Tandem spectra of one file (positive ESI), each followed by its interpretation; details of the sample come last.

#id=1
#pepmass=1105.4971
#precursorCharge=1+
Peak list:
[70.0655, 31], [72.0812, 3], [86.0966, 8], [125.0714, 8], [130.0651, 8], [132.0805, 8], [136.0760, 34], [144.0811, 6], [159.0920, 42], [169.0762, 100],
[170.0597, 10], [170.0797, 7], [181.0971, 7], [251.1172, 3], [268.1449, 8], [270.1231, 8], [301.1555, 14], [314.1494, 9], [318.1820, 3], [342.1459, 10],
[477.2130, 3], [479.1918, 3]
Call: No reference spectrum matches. No confident formula. Low-mass fragments fit 159.0920 C10H11N2+, 144.0811 C10H10N+, 136.0760 C8H10NO+, 132.0805 C9H10N+, 130.0651 C9H8N+, 125.0714 C6H9N2O+, 86.0966 C5H12N+, 70.0655 C4H8N+. Often a marker: 159.0920 (tryptophan immonium), 136.0760 (tyrosine immonium), 70.0655 (proline immonium); isomers are possible. It comes off at 220 s.

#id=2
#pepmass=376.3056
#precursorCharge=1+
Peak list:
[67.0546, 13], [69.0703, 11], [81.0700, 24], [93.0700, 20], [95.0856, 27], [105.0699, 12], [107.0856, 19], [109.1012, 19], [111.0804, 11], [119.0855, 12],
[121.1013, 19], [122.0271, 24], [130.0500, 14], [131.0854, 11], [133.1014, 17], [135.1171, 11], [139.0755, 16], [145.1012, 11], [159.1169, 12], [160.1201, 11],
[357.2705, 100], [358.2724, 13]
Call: Tentative composition C20H42NO5+. A better scan would help confirm this. Estimated probability 0.76. It comes off at 228 s.

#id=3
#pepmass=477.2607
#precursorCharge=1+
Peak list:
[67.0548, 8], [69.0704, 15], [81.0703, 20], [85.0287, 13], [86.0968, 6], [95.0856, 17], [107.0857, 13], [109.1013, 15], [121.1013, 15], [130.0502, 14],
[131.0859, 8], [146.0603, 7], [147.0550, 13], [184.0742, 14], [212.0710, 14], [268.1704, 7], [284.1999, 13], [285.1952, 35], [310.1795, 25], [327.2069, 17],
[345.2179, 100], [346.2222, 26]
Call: C25H37N2O7+; most likely C25H36N2O7 as [M+H]+. No structure assigned. A better scan would help confirm this. Estimated probability 0.75. It comes off at 219 s.

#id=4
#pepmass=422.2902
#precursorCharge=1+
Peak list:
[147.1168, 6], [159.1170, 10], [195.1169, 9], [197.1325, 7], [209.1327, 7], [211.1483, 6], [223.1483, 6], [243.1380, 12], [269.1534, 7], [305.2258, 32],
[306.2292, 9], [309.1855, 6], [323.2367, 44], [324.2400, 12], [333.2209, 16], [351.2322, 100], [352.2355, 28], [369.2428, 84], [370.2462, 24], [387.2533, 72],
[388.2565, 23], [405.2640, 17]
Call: Assigned ions: 387.2533 C24H35O4+, 369.2428 C24H33O3+, 351.2322 C24H31O2+. Tentatively 3a-7,12-diketo-cholanic-acid, CC(CCC(=O)O)C1CCC2C3C(=O)CC4CC(O)CCC4(C)C3CC(=O)C12C or a related isomer (C24H36O5, [M+NH4]+). Likely class: Steroids and steroid derivatives. Estimated probability 0.65. It comes off at 226 s.
Possible structures for C24H36O5 [M+NH4]+ (probability): 3a-7,12-diketo-cholanic-acid, CC(CCC(=O)O)C1CCC2C3C(=O)CC4CC(O)CCC4(C)C3CC(=O)C12C: 0.34; 3alpha-Hydroxy-1,7-dioxo-5beta-cholan-24-oic Acid, CC(CCC(=O)O)C1CCC2C3C(=O)CC4CC(O)CC(=O)C4(C)C3CCC12C: 0.05; CC(CCC(=O)O)C1CCC2C3CC(=O)C4CC(=O)CCC4(C)C3CC(O)C12C: 0.03; other: 0.58

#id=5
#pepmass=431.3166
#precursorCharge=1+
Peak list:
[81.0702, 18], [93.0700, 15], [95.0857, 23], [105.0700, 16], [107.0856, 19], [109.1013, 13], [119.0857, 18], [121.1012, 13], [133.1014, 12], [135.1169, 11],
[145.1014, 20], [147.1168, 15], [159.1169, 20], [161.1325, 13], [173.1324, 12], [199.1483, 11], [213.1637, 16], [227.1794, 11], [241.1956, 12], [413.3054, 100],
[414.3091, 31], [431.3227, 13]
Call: Fragments: 413.3054 C27H41O3+, 159.1169 C12H15+, 95.0857 C7H11+. Likely CC(CCCC(CO)C(=O)O)C1CCC2C3C(O)CC4CC(O)CCC4(C)C3CC(O)C12C or a close isomer (C27H46O6, [M+H-2H2O]+). Likely class: Steroids and steroid derivatives. Estimated probability 0.90. It comes off at 231 s.
Possible structures for C27H46O6 [M+H-2H2O]+ (probability): CC(CCCC(CO)C(=O)O)C1CCC2C3C(O)CC4CC(O)CCC4(C)C3CC(O)C12C: 0.32; CC(CCC(O)C(C)C(=O)O)C1CCC2C3C(O)CC4CC(O)CCC4(C)C3CC(O)C12C: 0.07; CC(CC(O)CC(C)C1CCC2C3C(O)CC4CC(O)CCC4(C)C3CC(O)C12C)C(=O)O: 0.04; other: 0.57

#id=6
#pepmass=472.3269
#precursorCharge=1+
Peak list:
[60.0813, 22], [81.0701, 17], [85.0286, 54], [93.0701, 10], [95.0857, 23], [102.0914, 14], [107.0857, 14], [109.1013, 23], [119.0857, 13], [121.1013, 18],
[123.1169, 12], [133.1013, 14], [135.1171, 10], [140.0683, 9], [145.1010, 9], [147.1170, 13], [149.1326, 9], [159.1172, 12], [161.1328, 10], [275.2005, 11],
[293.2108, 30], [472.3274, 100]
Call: Fragment formulas: 293.2108 C18H29O3+, 121.1013 C9H13+, 109.1013 C8H13+, 95.0857 C7H11+, 85.0286 C4H5O2+, 60.0813 C3H10N+. C25H46NO7+; most likely C25H45NO7 as [M+H]+. No structure assigned. Likely class: Fatty Acyls. Estimated probability 0.88. It comes off at 228 s.

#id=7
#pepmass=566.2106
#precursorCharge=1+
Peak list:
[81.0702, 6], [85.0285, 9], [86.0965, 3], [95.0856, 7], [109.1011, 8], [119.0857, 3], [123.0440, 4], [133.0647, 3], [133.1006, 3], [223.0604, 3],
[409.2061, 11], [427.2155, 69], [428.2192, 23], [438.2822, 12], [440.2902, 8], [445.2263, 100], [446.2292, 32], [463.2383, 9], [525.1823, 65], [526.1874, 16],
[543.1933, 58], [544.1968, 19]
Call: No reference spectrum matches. No confident formula. Low-mass fragments fit 109.1011 C8H13+, 95.0856 C7H11+, 85.0285 C4H5O2+, 81.0702 C6H9+. It comes off at 218 s.

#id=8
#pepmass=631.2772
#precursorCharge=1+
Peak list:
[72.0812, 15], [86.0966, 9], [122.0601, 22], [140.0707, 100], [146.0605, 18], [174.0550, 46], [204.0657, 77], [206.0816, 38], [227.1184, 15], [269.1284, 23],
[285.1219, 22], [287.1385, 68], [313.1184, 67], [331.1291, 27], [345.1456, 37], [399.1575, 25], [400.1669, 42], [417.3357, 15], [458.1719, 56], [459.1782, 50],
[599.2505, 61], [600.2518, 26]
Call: Tentatively C=CC1=C(C)C(=Cc2[nH]c(C3c4[nH]c(CC5NC(=O)C(C)=C5CCO)c(C)c4C(=O)C3C(=O)OC)c(CCC(=O)O)c2C)NC1=O or a related isomer (C34H38N4O8, [M+H]+). Likely class: Tetrapyrroles and derivatives. Estimated probability 0.52. It comes off at 230 s.
Possible structures for C34H38N4O8 [M+H]+ (probability): C=CC1=C(C)C(=Cc2[nH]c(C3c4[nH]c(CC5NC(=O)C(C)=C5CCO)c(C)c4C(=O)C3C(=O)OC)c(CCC(=O)O)c2C)NC1=O: 0.34; C=CC1=C(C)C(c2[nH]c(C3c4[nH]c(Cc5[nH]c(C=O)c(C)c5CCO)c(C)c4C(=O)C3C(=O)OC)c(CCC(=O)O)c2C)NC1=O: 0.03; other: 0.63

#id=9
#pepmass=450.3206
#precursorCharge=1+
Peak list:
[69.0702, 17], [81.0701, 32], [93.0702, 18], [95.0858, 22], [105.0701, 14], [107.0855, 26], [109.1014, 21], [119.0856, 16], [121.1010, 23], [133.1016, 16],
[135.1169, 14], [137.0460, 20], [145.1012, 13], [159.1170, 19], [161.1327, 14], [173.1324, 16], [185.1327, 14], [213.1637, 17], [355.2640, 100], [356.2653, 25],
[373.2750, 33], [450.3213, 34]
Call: Main product ions: 373.2750 C24H37O3+, 355.2640 C24H35O2+, 81.0701 C6H9+. Tentative composition C26H44NO5+. Estimated probability 0.50. It comes off at 226 s.

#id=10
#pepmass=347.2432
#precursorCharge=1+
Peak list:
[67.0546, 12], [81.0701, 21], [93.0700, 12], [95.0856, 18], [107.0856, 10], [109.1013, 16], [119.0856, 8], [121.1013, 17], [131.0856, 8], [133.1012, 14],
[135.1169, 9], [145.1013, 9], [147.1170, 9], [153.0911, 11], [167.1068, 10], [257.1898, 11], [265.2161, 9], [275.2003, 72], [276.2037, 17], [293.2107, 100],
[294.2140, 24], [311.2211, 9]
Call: Assigned ions: 293.2107 C18H29O3+, 275.2003 C18H27O2+, 81.0701 C6H9+. C18H35O6+; most likely C18H34O6 as [M+H]+. No structure assigned. Likely class: Fatty Acyls. Estimated probability 1.00. It comes off at 221 s.
Possible structures for C18H34O6 [M+H]+ (probability): Phloionic acid, O=C(O)CCCCCCCC(O)C(O)CCCCCCCC(=O)O: 0.30; other: 0.70

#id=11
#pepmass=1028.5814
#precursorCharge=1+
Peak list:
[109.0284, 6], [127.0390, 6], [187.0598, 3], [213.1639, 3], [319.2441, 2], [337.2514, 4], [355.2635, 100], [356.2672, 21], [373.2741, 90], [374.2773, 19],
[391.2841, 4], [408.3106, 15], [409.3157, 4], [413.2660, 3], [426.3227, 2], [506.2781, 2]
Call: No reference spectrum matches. No confident formula. Low-mass fragments fit 127.0390 C6H7O3+, 109.0284 C6H5O2+. It comes off at 224 s.

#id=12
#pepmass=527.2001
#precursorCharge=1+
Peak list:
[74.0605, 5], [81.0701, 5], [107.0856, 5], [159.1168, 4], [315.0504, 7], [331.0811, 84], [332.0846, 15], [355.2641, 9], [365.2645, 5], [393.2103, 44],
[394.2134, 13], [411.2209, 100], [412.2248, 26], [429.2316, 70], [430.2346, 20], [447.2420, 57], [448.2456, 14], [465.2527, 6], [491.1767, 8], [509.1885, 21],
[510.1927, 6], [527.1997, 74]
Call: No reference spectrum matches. No confident formula. Neutral losses: H2O to 509.1885, SO3 to 447.2420. Low-mass fragments fit 107.0856 C8H11+. It comes off at 222 s.

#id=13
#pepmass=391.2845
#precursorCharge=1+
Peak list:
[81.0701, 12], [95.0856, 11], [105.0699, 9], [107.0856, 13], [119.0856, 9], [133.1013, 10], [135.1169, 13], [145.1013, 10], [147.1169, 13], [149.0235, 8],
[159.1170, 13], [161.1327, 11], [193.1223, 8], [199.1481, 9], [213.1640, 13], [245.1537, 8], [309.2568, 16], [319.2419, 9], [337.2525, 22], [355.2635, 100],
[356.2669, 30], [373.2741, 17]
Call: Likely 12-Ketolithocholic acid, CC(CCC(=O)O)C1CCC2C3CCC4CC(O)CCC4(C)C3CC(=O)C12C or a close isomer (C24H38O4, [M+H]+). Likely class: Steroids and steroid derivatives. Estimated probability 0.81. It comes off at 221 s.
Possible structures for C24H38O4 [M+H]+ (probability): 12-Ketolithocholic acid, CC(CCC(=O)O)C1CCC2C3CCC4CC(O)CCC4(C)C3CC(=O)C12C: 0.29; CC(CCC(=O)O)C1CCC2C3CCC4CCCCC4(C)C3C(=O)C(O)C12C: 0.07; 3beta-Hydroxy-11-oxo-5beta-cholan-24-oic Acid, CC(CCC(=O)O)C1CCC2C3CCC4CC(O)CCC4(C)C3C(=O)CC12C: 0.04; 3a,7k-chenodeoxy-cholic-acid, CC(CCC(=O)O)C1CCC2C3C(=O)CC4CC(O)CCC4(C)C3CCC12C: 0.04; 7beta-Hydroxy-12-oxo-5beta-cholan-24-oic Acid, CC(CCC(=O)O)C1CCC2C3C(O)CC4CCCCC4(C)C3CC(=O)C12C: 0.04; other: 0.52

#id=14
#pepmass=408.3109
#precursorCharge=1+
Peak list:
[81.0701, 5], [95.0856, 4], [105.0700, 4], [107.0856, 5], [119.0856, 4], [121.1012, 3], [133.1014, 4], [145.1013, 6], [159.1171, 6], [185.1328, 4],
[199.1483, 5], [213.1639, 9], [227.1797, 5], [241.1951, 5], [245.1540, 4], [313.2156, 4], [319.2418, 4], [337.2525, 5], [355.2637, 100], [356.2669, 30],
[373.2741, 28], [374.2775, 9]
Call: Fragment formulas: 373.2741 C24H37O3+, 355.2637 C24H35O2+. Tentatively 7alpha-hydroxy-3-oxo-5beta-cholan-24-oate, CC(CCC(=O)O)C1CCC2C3C(O)CC4CC(=O)CCC4(C)C3CCC12C or a related isomer (C24H38O4, [M+NH4]+). Likely class: Steroids and steroid derivatives. Estimated probability 0.69. It comes off at 221 s.
Possible structures for C24H38O4 [M+NH4]+ (probability): Apocholic acid, CC(CCC(=O)O)C1CCC2=C3CCC4CC(O)CCC4(C)C3CC(O)C21C: 0.30; 7alpha-hydroxy-3-oxo-5beta-cholan-24-oate, CC(CCC(=O)O)C1CCC2C3C(O)CC4CC(=O)CCC4(C)C3CCC12C: 0.12; other: 0.58

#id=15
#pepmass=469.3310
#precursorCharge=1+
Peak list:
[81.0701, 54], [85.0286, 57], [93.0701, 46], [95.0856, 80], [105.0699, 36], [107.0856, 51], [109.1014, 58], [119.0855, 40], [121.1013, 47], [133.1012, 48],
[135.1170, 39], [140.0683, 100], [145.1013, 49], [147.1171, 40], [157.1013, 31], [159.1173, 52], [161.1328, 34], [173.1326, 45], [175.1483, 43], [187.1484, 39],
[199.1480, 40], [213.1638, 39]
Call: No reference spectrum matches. No confident formula. Low-mass fragments fit 159.1173 C12H15+, 145.1013 C11H13+, 133.1012 C10H13+, 109.1014 C8H13+, 107.0856 C8H11+, 95.0856 C7H11+, 85.0286 C4H5O2+, 81.0701 C6H9+. It comes off at 230 s.

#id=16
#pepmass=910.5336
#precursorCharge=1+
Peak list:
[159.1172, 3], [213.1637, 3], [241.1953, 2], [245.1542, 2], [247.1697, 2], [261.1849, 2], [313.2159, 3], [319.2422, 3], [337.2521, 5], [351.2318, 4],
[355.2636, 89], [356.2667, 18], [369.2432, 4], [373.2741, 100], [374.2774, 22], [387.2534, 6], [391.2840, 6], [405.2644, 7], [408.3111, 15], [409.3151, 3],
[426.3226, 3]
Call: Tentative composition C44H80NO18+. Another ion of the same compound would help confirm this. Estimated probability 0.63. It comes off at 226 s.

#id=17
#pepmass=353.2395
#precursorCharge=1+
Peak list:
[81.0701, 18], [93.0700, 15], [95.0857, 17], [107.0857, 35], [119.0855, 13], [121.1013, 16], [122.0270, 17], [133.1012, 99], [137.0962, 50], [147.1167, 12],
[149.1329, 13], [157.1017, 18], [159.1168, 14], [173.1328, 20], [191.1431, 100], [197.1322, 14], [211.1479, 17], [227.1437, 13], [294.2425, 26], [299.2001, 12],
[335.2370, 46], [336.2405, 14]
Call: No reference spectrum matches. No confident formula. Low-mass fragments fit 149.1329 C11H17+, 137.0962 C9H13O+, 133.1012 C10H13+, 121.1013 C9H13+, 107.0857 C8H11+, 95.0857 C7H11+, 93.0700 C7H9+, 81.0701 C6H9+. It comes off at 217 s.

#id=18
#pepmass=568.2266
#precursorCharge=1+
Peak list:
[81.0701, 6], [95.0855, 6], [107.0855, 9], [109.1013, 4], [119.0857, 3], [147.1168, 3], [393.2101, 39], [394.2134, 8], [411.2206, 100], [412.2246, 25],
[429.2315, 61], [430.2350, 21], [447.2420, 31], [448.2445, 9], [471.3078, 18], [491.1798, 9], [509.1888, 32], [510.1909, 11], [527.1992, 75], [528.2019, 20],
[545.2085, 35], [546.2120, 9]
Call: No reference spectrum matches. No confident formula. Low-mass fragments fit 107.0855 C8H11+, 95.0855 C7H11+, 81.0701 C6H9+. It comes off at 228 s.

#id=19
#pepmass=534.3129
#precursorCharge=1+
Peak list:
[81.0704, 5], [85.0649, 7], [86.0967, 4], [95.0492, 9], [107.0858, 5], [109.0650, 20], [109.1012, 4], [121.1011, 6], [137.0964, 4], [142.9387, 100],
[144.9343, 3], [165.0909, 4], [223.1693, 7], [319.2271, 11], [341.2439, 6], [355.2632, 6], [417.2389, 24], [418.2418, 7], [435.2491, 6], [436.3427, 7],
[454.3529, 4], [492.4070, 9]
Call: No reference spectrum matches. No confident formula. Low-mass fragments fit 121.1011 C9H13+, 109.0650 C7H9O+, 95.0492 C6H7O+, 85.0649 C5H9O+, 81.0704 C6H9+. It comes off at 223 s.

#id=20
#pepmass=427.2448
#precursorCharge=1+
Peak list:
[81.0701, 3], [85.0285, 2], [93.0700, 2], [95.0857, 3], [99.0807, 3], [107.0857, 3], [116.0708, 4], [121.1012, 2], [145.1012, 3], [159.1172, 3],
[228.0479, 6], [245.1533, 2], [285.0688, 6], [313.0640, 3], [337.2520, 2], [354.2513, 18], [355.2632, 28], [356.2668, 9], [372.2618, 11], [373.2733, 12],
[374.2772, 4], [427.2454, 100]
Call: C24H36NaO5+; most likely C24H36O5 as [M+Na]+. No structure assigned. A better scan would help confirm this. Estimated probability 0.71. It comes off at 227 s.

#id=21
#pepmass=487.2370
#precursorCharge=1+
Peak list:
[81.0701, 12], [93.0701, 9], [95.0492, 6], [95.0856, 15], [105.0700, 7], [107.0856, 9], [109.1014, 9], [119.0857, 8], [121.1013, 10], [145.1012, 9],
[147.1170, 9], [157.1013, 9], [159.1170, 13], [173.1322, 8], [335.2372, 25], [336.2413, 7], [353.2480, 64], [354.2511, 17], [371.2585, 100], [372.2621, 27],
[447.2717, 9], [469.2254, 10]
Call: Fragment formulas: 159.1170 C12H15+, 95.0856 C7H11+. Tentative composition C24H39O8S+. It comes off at 218 s.

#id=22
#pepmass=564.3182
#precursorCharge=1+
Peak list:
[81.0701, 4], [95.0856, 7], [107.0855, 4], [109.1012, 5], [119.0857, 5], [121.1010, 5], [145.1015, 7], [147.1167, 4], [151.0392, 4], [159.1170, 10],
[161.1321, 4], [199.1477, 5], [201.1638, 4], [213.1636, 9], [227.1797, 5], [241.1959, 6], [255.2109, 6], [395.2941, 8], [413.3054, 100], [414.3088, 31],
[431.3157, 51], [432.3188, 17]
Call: Assigned ions: 213.1636 C16H21+, 159.1170 C12H15+, 145.1015 C11H13+. C27H50NO9S+; most likely C27H46O9S as [M+NH4]+. No structure assigned. It comes off at 231 s.

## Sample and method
Organism: Mus musculus
Mass spectrometer: Q Exactive
Preparation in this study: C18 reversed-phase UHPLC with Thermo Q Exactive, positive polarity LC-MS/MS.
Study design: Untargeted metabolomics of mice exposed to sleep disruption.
Treatment: sleep disruption (group not specified)
Method: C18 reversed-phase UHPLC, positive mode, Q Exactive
Strain: C57BL/6N
Project: ONR MouseStudy
